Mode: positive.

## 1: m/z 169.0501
- Dominant: 169.0499 [precursor]
- Intermediate: 109.0279 [C6H5O2+ (C2H4O2 lost)] / 123.0800 / 141.0550 [C7H9O3+ (CO lost)]
- Minor: 95.0849 / 107.0553 / 107.0861 / 109.0646 / 111.0074 [C5H3O3+ (C3H6O lost)] / 111.0420 / 113.0850 / 123.0450 [C7H7O2+ (CH2O2 lost)] / 125.0612 [C7H9O2+ (CO2 lost)] / 126.0295 / 127.0514 / 127.9820 / 128.0562 / 128.1147 / 129.0887 / 133.1012 / 138.0629 / 141.0912 / 142.0573 / 147.0425 / 151.0412 / 151.0759 / 152.0404 / 152.1169 / 153.1038 / 154.0290 / 155.0424 / 159.0574 / 159.0752 / 160.0544
Result: Ion C8H9O4+, likely [M+H]+ of C8H8O4; structure open. Confidence 0.83. Elutes at 131 s.

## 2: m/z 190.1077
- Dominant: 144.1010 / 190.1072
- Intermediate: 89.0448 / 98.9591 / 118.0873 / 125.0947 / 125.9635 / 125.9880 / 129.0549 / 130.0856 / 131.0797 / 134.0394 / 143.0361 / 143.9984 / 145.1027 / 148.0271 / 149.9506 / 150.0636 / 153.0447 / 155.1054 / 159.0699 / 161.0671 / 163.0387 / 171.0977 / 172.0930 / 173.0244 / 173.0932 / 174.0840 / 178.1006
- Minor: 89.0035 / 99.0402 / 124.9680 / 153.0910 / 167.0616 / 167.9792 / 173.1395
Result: Composition C8H16NO4+; not identified further. Some main peaks are unassigned, so the spectrum may be mixed. Elutes at 132 s.

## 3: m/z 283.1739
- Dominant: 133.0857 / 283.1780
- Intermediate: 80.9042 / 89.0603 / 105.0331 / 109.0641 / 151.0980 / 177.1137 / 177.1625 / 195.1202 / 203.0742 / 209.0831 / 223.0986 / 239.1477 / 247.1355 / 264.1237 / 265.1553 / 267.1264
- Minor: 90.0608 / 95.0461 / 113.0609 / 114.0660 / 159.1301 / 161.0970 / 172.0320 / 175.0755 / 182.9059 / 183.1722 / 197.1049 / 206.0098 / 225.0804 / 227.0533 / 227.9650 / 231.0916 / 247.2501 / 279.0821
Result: Tentatively Hexaethylene glycol, OCCOCCOCCOCCOCCOCCO (C12H26O7, [M+H]+). Elutes at 133 s.

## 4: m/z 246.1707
- Dominant: 246.1705 [precursor]
- Intermediate: 85.0287 [C4H5O2+] / 132.0287 [C4H6NO4+] / 187.0961 [C9H15O4+ (C3H9N lost)]
- Minor: 86.0973 [C5H12N+] / 87.1014 / 95.0488 [C6H7O+] / 99.0485 / 109.0683 / 119.0846 [C9H11+] / 123.0830 / 132.1024 [C6H14NO2+] / 139.1091 / 153.0917 [C9H13O2+ (C3H11NO2 lost)] / 156.1395 [C9H18NO+ (C3H6O3 lost)] / 169.0927 / 169.1253 / 170.0740 / 170.0921 / 172.1363 / 180.2082 / 181.0366 / 183.1668 / 188.1033 / 199.1402 / 200.1259 / 204.1052 / 211.1335 [C12H19O3+ (H2O + NH3 lost)] / 227.1448 / 228.0761 / 228.1241 / 229.1105 / 229.1444 [C12H21O4+ (NH3 lost)] / 233.0694 / 235.0404 / 237.0718
Result: Ion formula probably C12H24NO4+. This scan alone may not settle the call. Confidence 0.71. Elutes at 131 s.

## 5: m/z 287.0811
- Dominant: 177.0674 [C7H14O3P+] / 287.0818 [precursor]
- Intermediate: 97.0043 [CH6O3P+]
- Minor: 89.0598 [C4H9O2+] / 100.0479 / 111.0212 [C2H8O3P+] / 135.0819 [C9H11O+] / 137.0579 / 153.0694 / 155.0671 / 155.1030 / 169.0885 / 171.0763 / 171.1102 / 178.0737 / 181.0538 / 183.0915 / 184.0660 / 188.0341 / 188.0914 / 193.0812 / 199.0694 / 199.0946 / 200.0862 / 205.1319 / 207.1415 / 212.1040 / 216.0661 / 219.0808 / 222.1490 / 223.0349 / 249.1389 / 257.0727 [C8H19O5P2+ (CH2O lost)] / 271.1271 / 277.1031 / 285.1652
Result: Ion formula probably C9H21O6P2+. This scan alone may not settle the call. Confidence 0.68. Elutes at 130 s.
Possible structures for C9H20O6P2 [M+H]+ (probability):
  CCC1(COP(C)(=O)OC)COP(C)(=O)OC1, p=0.48
  other, p=0.52

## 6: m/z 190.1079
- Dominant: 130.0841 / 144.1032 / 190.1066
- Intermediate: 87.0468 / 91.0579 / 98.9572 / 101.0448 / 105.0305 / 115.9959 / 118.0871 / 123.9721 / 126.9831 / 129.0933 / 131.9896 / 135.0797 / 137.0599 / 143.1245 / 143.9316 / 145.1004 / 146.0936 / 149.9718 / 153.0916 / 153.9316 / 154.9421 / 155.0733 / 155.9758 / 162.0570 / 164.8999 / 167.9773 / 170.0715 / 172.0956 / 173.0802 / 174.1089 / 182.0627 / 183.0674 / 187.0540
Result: Composition C8H16NO4+; not identified further. Some main peaks are unassigned, so the spectrum may be mixed. Elutes at 121 s.

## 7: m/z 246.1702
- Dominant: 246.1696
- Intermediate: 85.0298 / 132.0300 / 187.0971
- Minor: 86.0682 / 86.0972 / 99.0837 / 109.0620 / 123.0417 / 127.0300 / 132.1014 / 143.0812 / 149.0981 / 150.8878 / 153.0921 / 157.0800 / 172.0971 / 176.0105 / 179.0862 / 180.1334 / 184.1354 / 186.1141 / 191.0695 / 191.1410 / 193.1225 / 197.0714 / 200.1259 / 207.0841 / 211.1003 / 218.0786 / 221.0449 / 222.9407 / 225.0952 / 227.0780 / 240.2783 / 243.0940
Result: Ion formula probably C12H24NO4+. This scan alone may not settle the call. Elutes at 127 s.

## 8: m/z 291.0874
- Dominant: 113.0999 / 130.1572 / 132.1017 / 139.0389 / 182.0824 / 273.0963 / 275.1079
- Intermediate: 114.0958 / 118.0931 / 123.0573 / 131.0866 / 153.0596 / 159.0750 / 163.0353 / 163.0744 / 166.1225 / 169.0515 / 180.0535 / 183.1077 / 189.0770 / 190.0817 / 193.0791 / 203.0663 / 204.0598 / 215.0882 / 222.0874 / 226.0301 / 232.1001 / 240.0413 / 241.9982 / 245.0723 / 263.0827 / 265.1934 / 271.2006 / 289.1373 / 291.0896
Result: Ion formula probably C15H15O6+. This scan alone may not settle the call. Some main peaks are unassigned, so the spectrum may be mixed. Elutes at 114 s.

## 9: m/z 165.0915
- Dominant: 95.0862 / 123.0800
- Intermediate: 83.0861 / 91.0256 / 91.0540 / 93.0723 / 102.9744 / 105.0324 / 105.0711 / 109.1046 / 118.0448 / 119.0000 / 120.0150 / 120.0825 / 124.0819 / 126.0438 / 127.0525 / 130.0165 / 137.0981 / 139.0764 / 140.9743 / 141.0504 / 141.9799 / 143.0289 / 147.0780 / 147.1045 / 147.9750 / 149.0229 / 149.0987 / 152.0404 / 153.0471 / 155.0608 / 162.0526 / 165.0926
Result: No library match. No confident formula. Losses from the precursor: C2H2O to 123.0800, C2H4O2 to 105.0711. By mass alone: 95.0862 C7H11+, 83.0861 C6H11+. Elutes at 124 s.

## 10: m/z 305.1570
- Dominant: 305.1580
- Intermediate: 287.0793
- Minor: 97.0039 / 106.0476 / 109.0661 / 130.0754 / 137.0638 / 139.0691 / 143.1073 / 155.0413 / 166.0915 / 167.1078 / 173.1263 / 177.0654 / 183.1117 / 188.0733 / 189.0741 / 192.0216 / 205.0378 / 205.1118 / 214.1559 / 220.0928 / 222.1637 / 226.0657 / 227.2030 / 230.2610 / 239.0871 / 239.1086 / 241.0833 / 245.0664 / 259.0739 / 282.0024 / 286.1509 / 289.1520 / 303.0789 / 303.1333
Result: Ion formula probably C12H26NaO7+. Another ion of the same compound would help confirm this. Elutes at 127 s.

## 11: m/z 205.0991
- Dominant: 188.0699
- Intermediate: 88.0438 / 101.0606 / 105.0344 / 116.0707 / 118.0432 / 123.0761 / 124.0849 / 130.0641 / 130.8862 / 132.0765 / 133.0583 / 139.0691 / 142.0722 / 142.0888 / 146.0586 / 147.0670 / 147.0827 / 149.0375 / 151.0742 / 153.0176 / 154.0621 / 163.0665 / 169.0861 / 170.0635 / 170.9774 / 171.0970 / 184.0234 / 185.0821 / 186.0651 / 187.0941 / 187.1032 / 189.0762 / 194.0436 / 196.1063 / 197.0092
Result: Composition C11H13N2O2+; not identified further. This scan alone may not settle the call. Some main peaks are unassigned, so the spectrum may be mixed. Elutes at 115 s.

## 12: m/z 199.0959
- Dominant: 181.0867 [C10H13O3+ (H2O lost)] / 199.0953 [precursor]
- Intermediate: 99.0436 [C5H7O2+] / 111.0807 [C7H11O+ (C3H4O3 lost)] / 123.0796 [C8H11O+ (C2H4O3 lost)] / 140.1097 / 182.0863 / 183.1024 / 188.0706
- Minor: 90.9876 / 95.0488 [C6H7O+] / 95.0875 / 96.0516 / 98.0789 / 105.0324 [C7H5O+ (C3H10O3 lost)] / 112.1132 / 116.9979 / 130.0437 / 134.9964 / 135.0839 / 139.0753 [C8H11O2+ (C2H4O2 lost)] / 139.0973 / 139.1137 / 141.0916 [C8H13O2+ (C2H2O2 lost)] / 150.0392 / 156.9630 / 159.0824 / 160.0943 / 162.1058 / 163.0772 / 167.1104 / 168.1038 / 172.0710 / 174.0746 / 184.1097 / 191.0833
Result: Ion formula probably C10H15O4+. Confidence 0.57. Elutes at 126 s.

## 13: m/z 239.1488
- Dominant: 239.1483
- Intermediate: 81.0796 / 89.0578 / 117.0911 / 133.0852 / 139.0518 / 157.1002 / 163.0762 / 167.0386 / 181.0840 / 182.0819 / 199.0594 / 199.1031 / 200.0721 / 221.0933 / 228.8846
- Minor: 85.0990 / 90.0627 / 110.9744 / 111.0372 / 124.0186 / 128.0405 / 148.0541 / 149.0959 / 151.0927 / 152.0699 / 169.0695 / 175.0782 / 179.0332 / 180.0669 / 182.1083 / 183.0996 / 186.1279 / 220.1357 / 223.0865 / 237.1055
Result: Ion formula probably C10H23O6+. This spectrum alone may not be enough to confirm it. Some main peaks are unassigned, so the spectrum may be mixed. Elutes at 119 s.

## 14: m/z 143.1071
- Dominant: 125.0959 [C8H13O+ (H2O lost)] / 143.1068 [precursor]
- Intermediate: 107.0839
- Minor: 83.0807 / 84.9587 / 85.0641 [C5H9O+ (C3H6O lost)] / 97.0645 [C6H9O+ (C2H6O lost)] / 97.0998 [C7H13+ (CH2O2 lost)] / 97.9726 / 98.1025 / 98.9749 / 105.9800 / 110.0713 / 115.1088 / 115.9747 / 123.9676 / 124.0628 / 125.0257 / 125.0591 / 125.9845 / 126.0973 / 128.9554 / 130.0619 / 131.0569 / 140.9819
Result: Ion C8H15O2+, likely [M+H]+ of C8H14O2; structure open. This scan alone may not settle the call. Confidence 0.91. Elutes at 123 s.
Possible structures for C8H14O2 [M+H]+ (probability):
  CCCC1CCCC(=O)O1, p=0.07
  gamma-Octanolactone, CCCCC1CCC(=O)O1, p=0.03
  4-hydroxy-6-methylhept-3-en-2-one, CC(=O)C=C(O)CC(C)C, p=0.03
  other, p=0.87

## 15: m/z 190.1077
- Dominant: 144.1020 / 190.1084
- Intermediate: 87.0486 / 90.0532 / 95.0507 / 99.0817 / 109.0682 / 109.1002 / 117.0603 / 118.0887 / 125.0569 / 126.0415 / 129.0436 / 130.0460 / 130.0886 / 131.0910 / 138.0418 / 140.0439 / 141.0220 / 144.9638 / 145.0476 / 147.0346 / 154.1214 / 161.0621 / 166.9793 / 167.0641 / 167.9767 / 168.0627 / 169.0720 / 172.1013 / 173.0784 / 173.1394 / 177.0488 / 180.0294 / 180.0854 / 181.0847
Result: Composition C8H16NO4+; not identified further. Some main peaks are unassigned, so the spectrum may be mixed. Elutes at 125 s.

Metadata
Species: Homo sapiens
Instrument: maXis (Bruker Daltonics maXis series)
Preparation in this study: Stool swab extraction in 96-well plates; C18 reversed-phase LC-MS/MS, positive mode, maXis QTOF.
Material: human stool
Data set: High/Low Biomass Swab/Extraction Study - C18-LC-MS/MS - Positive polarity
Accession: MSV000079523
